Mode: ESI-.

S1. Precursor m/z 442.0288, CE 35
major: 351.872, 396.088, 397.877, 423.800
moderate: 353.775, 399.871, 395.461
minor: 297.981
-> Likely inorganic or metal-containing ion. Estimated probability 0.65. The spectrum may be mixed. Retention 6.0 min.

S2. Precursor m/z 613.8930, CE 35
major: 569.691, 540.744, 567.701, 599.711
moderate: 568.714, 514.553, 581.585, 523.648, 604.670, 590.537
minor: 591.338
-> Likely inorganic or metal-containing ion. Estimated probability 0.65. The spectrum may be mixed. Retention 5.4 min.

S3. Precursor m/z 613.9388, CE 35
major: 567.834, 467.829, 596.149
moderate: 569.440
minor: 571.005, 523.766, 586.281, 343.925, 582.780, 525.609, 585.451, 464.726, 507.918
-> Likely inorganic or metal-containing ion. Estimated probability 0.65. The spectrum may be mixed. Retention 5.3 min.

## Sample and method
MS platform: LTQ-FT (Thermo Fisher Scientific)
Sample: blank or medium control
Data set: LC-MS analysis of parsley
Repository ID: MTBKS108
